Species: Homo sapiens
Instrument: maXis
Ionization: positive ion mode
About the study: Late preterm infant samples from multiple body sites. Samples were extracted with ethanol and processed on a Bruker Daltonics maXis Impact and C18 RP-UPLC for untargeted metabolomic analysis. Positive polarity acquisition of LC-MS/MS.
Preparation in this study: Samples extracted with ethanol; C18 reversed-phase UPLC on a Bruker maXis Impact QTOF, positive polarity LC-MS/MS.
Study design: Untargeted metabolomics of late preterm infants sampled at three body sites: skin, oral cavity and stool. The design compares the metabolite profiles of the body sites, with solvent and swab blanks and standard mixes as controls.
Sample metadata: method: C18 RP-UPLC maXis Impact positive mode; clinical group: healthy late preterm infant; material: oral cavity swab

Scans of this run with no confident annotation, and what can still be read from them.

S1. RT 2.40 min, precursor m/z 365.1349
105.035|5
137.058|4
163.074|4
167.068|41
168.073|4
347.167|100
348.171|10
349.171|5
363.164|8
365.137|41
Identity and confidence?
Tentative composition C20H22NaO5+. Another ion of the same compound would help confirm this.

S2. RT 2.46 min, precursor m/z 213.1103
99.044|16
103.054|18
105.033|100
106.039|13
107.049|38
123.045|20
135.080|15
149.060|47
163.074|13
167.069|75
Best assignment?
Ion C11H17O4+, likely [M+H]+ of C11H16O4; structure open.
Structure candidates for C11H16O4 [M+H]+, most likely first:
  4-(3-hydroxypropyl)-2,6-dimethoxyphenol, COc1cc(CCCO)cc(OC)c1O, p=10%
  2-[2-hydroxyethoxy(phenyl)methoxy]ethanol, OCCOC(OCCO)c1ccccc1, p=4%
  other, p=86%

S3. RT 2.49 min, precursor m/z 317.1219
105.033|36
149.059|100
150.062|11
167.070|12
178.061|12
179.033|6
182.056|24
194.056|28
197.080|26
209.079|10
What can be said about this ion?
Tentative composition C14H21O8+. The call may need more than this one scan.

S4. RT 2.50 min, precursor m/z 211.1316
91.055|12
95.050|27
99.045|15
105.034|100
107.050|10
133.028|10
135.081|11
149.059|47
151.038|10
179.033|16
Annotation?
Ion C12H19O3+, likely [M+H]+ of C12H18O3; structure open. A better scan would help confirm this.

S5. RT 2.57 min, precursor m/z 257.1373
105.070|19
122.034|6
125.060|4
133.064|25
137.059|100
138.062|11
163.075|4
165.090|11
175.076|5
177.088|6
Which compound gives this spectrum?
Tentatively 2-[4-(3-Hydroxypropyl)-2-methoxyphenoxy]-1,3-propanediol, COc1cc(CCCO)ccc1OC(CO)CO (C13H20O5, [M+H]+).
Structure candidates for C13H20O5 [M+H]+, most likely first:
  2-[4-(3-Hydroxypropyl)-2-methoxyphenoxy]-1,3-propanediol, COc1cc(CCCO)ccc1OC(CO)CO, p=61%
  other, p=39%

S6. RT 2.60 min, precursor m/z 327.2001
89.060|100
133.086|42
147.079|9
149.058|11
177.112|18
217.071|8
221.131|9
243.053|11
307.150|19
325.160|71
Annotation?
Ion C15H27N4O4+, likely [M+H]+ of C15H26N4O4; structure open. A better scan would help confirm this.
Structure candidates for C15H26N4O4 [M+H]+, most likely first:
  CC=C(N)C(=O)N1CCCC1C(=O)NC(CCCCN)C(=O)O (in silico), p=11%
  other, p=89%

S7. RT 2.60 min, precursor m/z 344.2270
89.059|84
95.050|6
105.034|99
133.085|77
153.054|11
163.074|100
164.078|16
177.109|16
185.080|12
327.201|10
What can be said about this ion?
Likely heptaethylene glycol, OCCOCCOCCOCCOCCOCCOCCO (C14H30O8, [M+NH4]+). Likely class: Organooxygen compounds.
Structure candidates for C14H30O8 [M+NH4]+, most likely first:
  heptaethylene glycol, OCCOCCOCCOCCOCCOCCOCCO, p=87%
  other, p=13%

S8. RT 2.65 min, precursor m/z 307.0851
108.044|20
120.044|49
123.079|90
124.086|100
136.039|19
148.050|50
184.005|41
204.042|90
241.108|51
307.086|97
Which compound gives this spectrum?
Likely Cc1cc(C)nc(NS(=O)(=O)c2ccc(NC=O)cc2)n1 (C13H14N4O3S, [M+H]+).
Structure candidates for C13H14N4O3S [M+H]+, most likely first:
  Cc1cc(C)nc(NS(=O)(=O)c2ccc(NC=O)cc2)n1, p=72%
  other, p=28%

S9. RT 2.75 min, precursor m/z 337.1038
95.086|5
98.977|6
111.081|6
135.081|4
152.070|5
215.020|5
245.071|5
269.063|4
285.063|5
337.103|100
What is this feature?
Tentative composition C18H18NaO5+. A better scan would help confirm this.

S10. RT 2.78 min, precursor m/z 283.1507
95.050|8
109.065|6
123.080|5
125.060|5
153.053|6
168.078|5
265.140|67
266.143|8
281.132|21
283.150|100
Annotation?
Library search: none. Ranked ion formulas (unconfirmed): C10H23N2O7+ (80% of fragment height); C13H24NaO5+ (87% of fragment height). Mass differences fit H2O to 265.140.

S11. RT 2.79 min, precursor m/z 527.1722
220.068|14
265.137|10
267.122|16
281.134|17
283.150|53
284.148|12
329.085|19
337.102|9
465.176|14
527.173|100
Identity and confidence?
Ion C22H32NaO13+, likely [M+Na]+ of C22H32O13; structure open.
Structure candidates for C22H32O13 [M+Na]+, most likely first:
  COc1cc(CC(O)CO)ccc1OC1OC(COC(=O)CC(C)(O)CC(=O)O)C(O)C(O)C1O (in silico), p=16%
  other, p=84%

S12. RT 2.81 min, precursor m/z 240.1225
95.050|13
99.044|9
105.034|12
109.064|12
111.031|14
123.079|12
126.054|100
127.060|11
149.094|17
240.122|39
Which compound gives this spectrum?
Tentative composition C12H18NO4+.

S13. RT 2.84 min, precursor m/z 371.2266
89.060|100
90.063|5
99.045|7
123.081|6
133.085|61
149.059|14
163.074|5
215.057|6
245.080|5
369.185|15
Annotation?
Likely Octaethylene glycol, OCCOCCOCCOCCOCCOCCOCCOCCO (C16H34O9, [M+H]+). Likely class: Organooxygen compounds.
Structure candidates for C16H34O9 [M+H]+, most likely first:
  Octaethylene glycol, OCCOCCOCCOCCOCCOCCOCCOCCO, p=87%
  other, p=13%

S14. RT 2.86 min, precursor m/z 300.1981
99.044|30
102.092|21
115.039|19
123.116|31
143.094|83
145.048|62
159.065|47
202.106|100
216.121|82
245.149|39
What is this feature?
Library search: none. Formula: undetermined.

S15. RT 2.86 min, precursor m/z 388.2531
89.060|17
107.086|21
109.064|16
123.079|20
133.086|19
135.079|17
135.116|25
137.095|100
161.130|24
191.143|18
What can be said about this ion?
Likely Octaethylene glycol, OCCOCCOCCOCCOCCOCCOCCOCCO (C16H34O9, [M+NH4]+). A better scan would help confirm this.
Structure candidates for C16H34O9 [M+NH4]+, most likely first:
  Octaethylene glycol, OCCOCCOCCOCCOCCOCCOCCOCCO, p=82%
  other, p=18%

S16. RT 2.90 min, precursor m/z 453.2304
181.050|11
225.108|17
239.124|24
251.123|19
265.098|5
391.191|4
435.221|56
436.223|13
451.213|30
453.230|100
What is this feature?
Ion C19H34N4NaO7+, likely [M+Na]+ of C19H34N4O7; structure open. Another ion of the same compound would help confirm this.

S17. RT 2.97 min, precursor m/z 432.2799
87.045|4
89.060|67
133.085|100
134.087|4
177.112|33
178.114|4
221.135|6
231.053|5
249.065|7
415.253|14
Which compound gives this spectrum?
Likely Nonaethylene glycol, OCCOCCOCCOCCOCCOCCOCCOCCOCCO (C18H38O10, [M+NH4]+).
Structure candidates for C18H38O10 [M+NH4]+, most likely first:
  Nonaethylene glycol, OCCOCCOCCOCCOCCOCCOCCOCCOCCO, p=85%
  other, p=15%

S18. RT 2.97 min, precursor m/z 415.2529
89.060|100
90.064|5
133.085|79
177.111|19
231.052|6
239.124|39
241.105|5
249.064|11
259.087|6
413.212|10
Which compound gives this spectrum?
Likely Nonaethylene glycol, OCCOCCOCCOCCOCCOCCOCCOCCOCCO (C18H38O10, [M+H]+).
Structure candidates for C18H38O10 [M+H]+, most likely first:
  Nonaethylene glycol, OCCOCCOCCOCCOCCOCCOCCOCCOCCO, p=81%
  other, p=19%

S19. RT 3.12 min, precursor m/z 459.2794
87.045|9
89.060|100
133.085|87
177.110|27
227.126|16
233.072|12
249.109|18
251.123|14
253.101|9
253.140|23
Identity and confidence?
Likely decaethylene glycol, OCCOCCOCCOCCOCCOCCOCCOCCOCCOCCO (C20H42O11, [M+H]+). A better scan would help confirm this.
Structure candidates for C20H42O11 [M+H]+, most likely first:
  decaethylene glycol, OCCOCCOCCOCCOCCOCCOCCOCCOCCOCCO, p=76%
  other, p=24%

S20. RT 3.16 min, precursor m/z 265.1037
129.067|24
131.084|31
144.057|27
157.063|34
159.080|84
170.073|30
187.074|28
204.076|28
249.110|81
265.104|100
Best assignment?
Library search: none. Formula: undetermined.

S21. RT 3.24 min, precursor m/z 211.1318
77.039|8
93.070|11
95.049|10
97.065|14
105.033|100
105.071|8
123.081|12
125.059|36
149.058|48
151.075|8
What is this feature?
Ion C12H19O3+, likely [M+H]+ of C12H18O3; structure open.

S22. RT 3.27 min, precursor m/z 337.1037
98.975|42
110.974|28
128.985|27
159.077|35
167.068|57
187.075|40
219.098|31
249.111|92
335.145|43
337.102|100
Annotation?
Composition C20H17O5+; not identified further. Possibly formed in the source.

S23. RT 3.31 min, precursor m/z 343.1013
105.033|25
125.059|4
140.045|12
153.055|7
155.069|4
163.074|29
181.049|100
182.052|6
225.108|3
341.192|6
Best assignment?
[M+H-H2O]+ of C15H20O10; a weak lead is COc1cc(C(=O)OCC2OC(O)C(O)C(O)C2O)cc(OC)c1O or something close to it.
Structure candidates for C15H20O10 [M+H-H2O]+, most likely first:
  COc1cc(C(=O)OCC2OC(O)C(O)C(O)C2O)cc(OC)c1O, p=42%
  Benzoic acid + 1O, 2MeO, O-Hex, COc1cc(C(=O)OC2OC(CO)C(O)C(O)C2O)cc(OC)c1O, p=8%
  COc1cc(C(=O)OC2C(O)OC(CO)C(O)C2O)cc(OC)c1O, p=3%
  COc1cc(C(=O)OC2C(O)C(O)OC(CO)C2O)cc(OC)c1O (in silico), p=3%
  other, p=44%

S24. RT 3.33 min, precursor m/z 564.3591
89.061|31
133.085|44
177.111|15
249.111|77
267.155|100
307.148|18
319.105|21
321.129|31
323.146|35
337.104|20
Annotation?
Likely dodecaethylene glycol, OCCOCCOCCOCCOCCOCCOCCOCCOCCOCCOCCOCCO (C24H50O13, [M+NH4]+). Likely class: Organooxygen compounds.
Structure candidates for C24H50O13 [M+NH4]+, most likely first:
  dodecaethylene glycol, OCCOCCOCCOCCOCCOCCOCCOCCOCCOCCOCCOCCO, p=76%
  other, p=24%

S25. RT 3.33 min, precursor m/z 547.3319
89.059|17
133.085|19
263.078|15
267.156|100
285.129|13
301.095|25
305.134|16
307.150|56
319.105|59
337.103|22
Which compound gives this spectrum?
Composition C24H51O13+; not identified further. A better scan would help confirm this. Much of the strong signal is not assigned to this ion.

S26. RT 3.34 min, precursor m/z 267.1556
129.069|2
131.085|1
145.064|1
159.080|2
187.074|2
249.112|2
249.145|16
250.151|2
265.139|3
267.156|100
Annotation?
Ion C13H24NaO4+, likely [M+Na]+ of C13H24O4; structure open.
Structure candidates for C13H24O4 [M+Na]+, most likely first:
  Brassylic acid, O=C(O)CCCCCCCCCCCC(=O)O, p=27%
  other, p=73%

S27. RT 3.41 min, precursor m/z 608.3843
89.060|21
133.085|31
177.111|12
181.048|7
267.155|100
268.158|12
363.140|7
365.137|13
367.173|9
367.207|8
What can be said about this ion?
Tentatively HO-PEG13-OH, OCCOCCOCCOCCOCCOCCOCCOCCOCCOCCOCCOCCOCCO (C26H54O14, [M+NH4]+).
Structure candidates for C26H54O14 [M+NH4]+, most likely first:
  HO-PEG13-OH, OCCOCCOCCOCCOCCOCCOCCOCCOCCOCCOCCOCCOCCO, p=67%
  other, p=33%

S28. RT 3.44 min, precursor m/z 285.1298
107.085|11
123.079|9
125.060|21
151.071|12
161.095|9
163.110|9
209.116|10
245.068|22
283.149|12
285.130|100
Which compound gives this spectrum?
Composition C12H22NaO6+; not identified further. Another ion of the same compound would help confirm this.

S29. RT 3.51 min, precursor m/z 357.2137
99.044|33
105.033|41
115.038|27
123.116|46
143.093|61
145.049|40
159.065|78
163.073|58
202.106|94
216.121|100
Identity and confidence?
Probably not a sample metabolite as such: magnesium adduct ion, MgC17H34N2O2Cl+.

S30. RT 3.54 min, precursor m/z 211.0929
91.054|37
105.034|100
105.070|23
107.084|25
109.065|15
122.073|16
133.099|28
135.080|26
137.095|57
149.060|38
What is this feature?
Tentatively Azelaic acid, O=C(O)CCCCCCCC(=O)O (C9H16O4, [M+Na]+). Another ion of the same compound would help confirm this.
